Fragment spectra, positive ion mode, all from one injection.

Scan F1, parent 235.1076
235.109=100 C12H15N2O3+ precursor
217.097=11 C12H13N2O2+ (H2O lost)
189.102=3 C11H13N2O+ (CH2O2 lost)
216.951=3
176.070=3 C10H10NO2+ (C2H5NO lost)
84.960=3
190.085=3
189.128=3
191.117=2
176.082=2
218.080=2
174.091=2 C11H12NO+ (CH3NO2 lost)
175.111=2
218.099=2
177.066=2 C9H9N2O2+ (C3H6O lost)
175.086=2 C10H11N2O+ (C2H4O2 lost)
148.076=2 C9H10NO+ (C3H5NO2 lost)
161.132=2
190.099=2
147.092=2 C9H11N2+ (C3H4O3 lost)
147.080=2 C10H11O+ (C2H4N2O2 lost)
83.050=2 C5H7O+
147.117=2 C11H15+ (CN2O3 lost)
149.070=2 C8H9N2O+ (C4H6O2 lost)
140.071=2 C7H10NO2+ (C5H5NO lost)
179.106=2 C11H15O2+ (CN2O lost)
161.096=2 C11H13O+ (CH2N2O2 lost)
100.076=2 C5H10NO+
145.101=2 C11H13+ (CH2N2O3 lost)
162.091=1 C10H12NO+ (C2H3NO2 lost)
193.123=1
109.076=1 C6H9N2+
174.991=1
124.076=1 C7H10NO+
190.122=1
91.055=1 C7H7+
What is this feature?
Ion C12H15N2O3+, likely [M+H]+ of C12H14N2O3; structure open. It comes off at 1.0 min.
Chance of each structure for C12H14N2O3 [M+H]+: RH-1, CC1=C(N2CC2)C(=O)C(CO)=C(N2CC2)C1=O 31% | other 69%

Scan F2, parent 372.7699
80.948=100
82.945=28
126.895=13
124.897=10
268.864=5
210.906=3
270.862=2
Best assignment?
Likely inorganic or metal-containing ion. It comes off at 0.7 min.

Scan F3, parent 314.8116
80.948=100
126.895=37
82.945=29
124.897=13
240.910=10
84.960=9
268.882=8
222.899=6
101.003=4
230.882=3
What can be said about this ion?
Likely inorganic or metal-containing ion. It comes off at 0.8 min.

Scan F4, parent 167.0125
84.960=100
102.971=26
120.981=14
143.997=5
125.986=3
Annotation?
Likely inorganic or metal-containing ion. It comes off at 0.6 min.

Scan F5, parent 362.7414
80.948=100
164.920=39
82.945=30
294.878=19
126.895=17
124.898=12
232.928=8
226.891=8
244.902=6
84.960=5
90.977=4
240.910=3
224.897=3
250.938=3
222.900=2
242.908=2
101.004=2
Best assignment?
Likely inorganic or metal-containing ion. It comes off at 0.7 min.

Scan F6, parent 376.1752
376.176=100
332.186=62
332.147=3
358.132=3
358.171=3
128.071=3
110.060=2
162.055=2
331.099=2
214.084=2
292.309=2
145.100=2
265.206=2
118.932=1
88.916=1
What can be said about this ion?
Mass differences fit CO2 to 332.186. Formula candidates: C20H26NO6+ 0.75. If C20H26NO6+: peaks explained: 332.186 C19H26NO4+, 128.071 C6H10NO2+. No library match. It comes off at 1.2 min.

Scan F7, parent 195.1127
195.113=100 C10H15N2O2+ precursor
164.107=27
177.102=11 C10H13N2O+ (H2O lost)
136.112=7 C9H14N+ (CHNO2 lost)
153.102=6 C8H13N2O+ (C2H2O lost)
121.101=4 C9H13+ (CH2N2O2 lost)
108.045=3 C6H6NO+ (C4H9NO lost)
149.107=3 C9H13N2+ (CH2O2 lost)
136.076=3 C8H10NO+ (C2H5NO lost)
122.060=3 C7H8NO+ (C3H7NO lost)
178.122=2
152.107=2 C9H14NO+ (HNCO lost)
150.092=2 C9H12NO+ (CH3NO lost)
149.071=2 C8H9N2O+ (C2H6O lost)
89.060=2
93.070=2 C7H9+
107.086=2 C8H11+ (C2H4N2O2 lost)
165.066=2 C8H9N2O2+ (C2H6 lost)
177.066=2
138.092=2 C8H12NO+ (C2H3NO lost)
178.086=2 C10H12NO2+ (NH3 lost)
149.096=2
182.081=2
111.055=2 C5H7N2O+ (C5H8O lost)
135.081=2 C9H11O+ (CH4N2O lost)
108.081=1 C7H10N+ (C3H5NO2 lost)
79.055=1 C6H7+
84.960=1
151.123=1 C9H15N2+ (CO2 lost)
110.060=1 C6H8NO+ (C4H7NO lost)
135.092=1 C8H11N2+ (C2H4O2 lost)
167.118=1 C9H15N2O+ (CO lost)
148.112=1
139.087=1
178.050=1
110.096=1
Identity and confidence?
Ion formula C10H15N2O2+; adduct and structure open. It comes off at 1.2 min.

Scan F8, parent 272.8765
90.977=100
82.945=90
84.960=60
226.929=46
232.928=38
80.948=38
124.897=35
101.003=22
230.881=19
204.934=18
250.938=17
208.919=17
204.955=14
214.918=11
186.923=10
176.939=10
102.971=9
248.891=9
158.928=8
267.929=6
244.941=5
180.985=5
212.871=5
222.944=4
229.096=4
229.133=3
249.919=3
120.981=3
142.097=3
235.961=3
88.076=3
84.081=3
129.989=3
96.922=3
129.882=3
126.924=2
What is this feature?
Likely inorganic or metal-containing ion. It comes off at 0.7 min.

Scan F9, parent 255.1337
255.133=100 C12H19N2O4+ precursor
237.123=14 C12H17N2O3+ (H2O lost)
209.128=5 C11H17N2O2+ (CH2O2 lost)
153.102=4 C8H13N2O+
210.123=4
167.117=3
211.123=3
210.160=3
195.113=3 C10H15N2O2+ (C2H4O2 lost)
238.105=2
139.086=2 C7H11N2O+
127.087=2 C6H11N2O+
152.071=2 C8H10NO2+
164.070=2 C9H10NO2+ (C3H9NO2 lost)
124.897=2
238.122=2
100.076=2 C5H10NO+
154.085=2
124.075=2 C7H10NO+
237.161=2
237.087=2
165.138=2 C10H17N2+ (C2H2O4 lost)
110.060=2 C6H8NO+
98.061=2 C5H8NO+
136.076=2 C8H10NO+
126.055=2 C6H8NO2+
209.092=2 C10H13N2O3+ (C2H6O lost)
167.082=2 C8H11N2O2+ (C4H8O2 lost)
169.097=1 C8H13N2O2+ (C4H6O2 lost)
96.081=1 C6H10N+
194.079=1
168.065=1 C8H10NO3+ (C4H9NO lost)
193.133=1
168.077=1
153.066=1 C7H9N2O2+
219.113=1 C12H15N2O2+ (2 H2O lost)
Which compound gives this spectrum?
Ion C12H19N2O4+, likely [M+H]+ of C12H18N2O4; structure open. It comes off at 1.1 min.

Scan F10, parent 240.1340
240.135=100 C11H18N3O3+ precursor
222.124=53 C11H16N3O2+ (H2O lost)
84.960=35
234.962=25
216.951=24
180.113=13 C9H14N3O+ (C2H4O2 lost)
195.112=11 C10H15N2O2+ (CH3NO lost)
97.076=10 C5H9N2+
223.106=9
196.108=8 C9H14N3O2+ (C2H4O lost)
181.097=8 C9H13N2O2+ (C2H5NO lost)
155.082=7 C7H11N2O2+ (C4H7NO lost)
216.902=7
194.129=6 C10H16N3O+ (CH2O2 lost)
139.087=6 C7H11N2O+
153.102=6 C8H13N2O+ (C3H5NO2 lost)
196.145=5 C10H18N3O+ (CO2 lost)
178.098=5 C9H12N3O+ (C2H6O2 lost)
102.970=5
124.076=5 C7H10NO+
195.077=5 C9H11N2O3+ (C2H7N lost)
152.057=4
152.071=4 C8H10NO2+ (C3H8N2O lost)
206.966=4
109.077=3 C6H9N2+
177.102=3 C10H13N2O+ (CH5NO2 lost)
125.071=3 C6H9N2O+
222.092=3
112.076=3 C6H10NO+
223.072=3
141.066=3 C6H9N2O2+ (C5H9NO lost)
126.055=3 C6H8NO2+
110.060=3 C6H8NO+
152.118=3 C8H14N3+ (C3H4O3 lost)
234.911=3
137.107=3 C8H13N2+
Which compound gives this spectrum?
Tentative composition C11H18N3O3+. It comes off at 1.0 min.

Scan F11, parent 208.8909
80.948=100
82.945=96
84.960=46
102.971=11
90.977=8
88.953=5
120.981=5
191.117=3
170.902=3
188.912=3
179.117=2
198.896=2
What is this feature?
Likely inorganic or metal-containing ion. It comes off at 0.7 min.

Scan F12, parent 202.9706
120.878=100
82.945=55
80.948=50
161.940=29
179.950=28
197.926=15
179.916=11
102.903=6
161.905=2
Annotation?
Likely inorganic or metal-containing ion. It comes off at 0.7 min.

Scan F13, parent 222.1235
222.124=100 C11H16N3O2+ precursor
177.102=39 C10H13N2O+ (CH3NO lost)
204.098=34
205.097=29 C11H13N2O2+ (NH3 lost)
153.066=23 C7H9N2O2+ (C4H7N lost)
121.076=21 C7H9N2+
163.087=19 C9H11N2O+ (C2H5NO lost)
176.106=19
158.080=17
137.071=15 C7H9N2O+ (C4H7NO lost)
136.076=15 C8H10NO+ (C3H6N2O lost)
160.112=14
194.130=12 C10H16N3O+ (CO lost)
177.064=11
164.070=11 C9H10NO2+ (C2H6N2 lost)
111.055=11 C5H7N2O+
96.044=10 C5H6NO+
135.091=9
204.115=9
127.039=9 C4H5N3O2+•
136.061=8
139.086=8
150.090=7
162.090=7
98.060=7 C5H8NO+
180.112=7
205.059=7
158.096=6
134.096=6 C9H12N+ (C2H4N2O2 lost)
166.049=6
204.078=5
127.049=5
178.122=5
162.054=5
178.085=5
191.081=5
Annotation?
Tentative composition C11H16N3O2+. It comes off at 1.2 min.

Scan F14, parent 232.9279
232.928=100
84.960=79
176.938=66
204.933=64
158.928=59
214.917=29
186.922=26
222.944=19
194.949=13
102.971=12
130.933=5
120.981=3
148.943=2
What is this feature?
Likely inorganic or metal-containing ion. It comes off at 0.6 min.

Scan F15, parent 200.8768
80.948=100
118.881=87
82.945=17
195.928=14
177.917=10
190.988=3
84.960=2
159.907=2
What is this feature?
Likely inorganic or metal-containing ion. It comes off at 0.7 min.

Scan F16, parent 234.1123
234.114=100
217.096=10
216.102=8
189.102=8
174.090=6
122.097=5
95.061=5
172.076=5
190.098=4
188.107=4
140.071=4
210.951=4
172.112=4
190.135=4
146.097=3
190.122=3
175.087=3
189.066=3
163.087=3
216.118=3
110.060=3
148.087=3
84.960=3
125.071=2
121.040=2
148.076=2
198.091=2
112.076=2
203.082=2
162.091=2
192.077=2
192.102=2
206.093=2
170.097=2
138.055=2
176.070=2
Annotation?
Tentative composition C13H16NO3+. It comes off at 1.3 min.

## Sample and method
Source given for the study: environmental samples
Mass spectrometer: Q Exactive
Preparation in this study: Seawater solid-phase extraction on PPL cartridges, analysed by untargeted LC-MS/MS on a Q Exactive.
Extract: PPL solid-phase extraction
Material: coastal sea water DOM
Title: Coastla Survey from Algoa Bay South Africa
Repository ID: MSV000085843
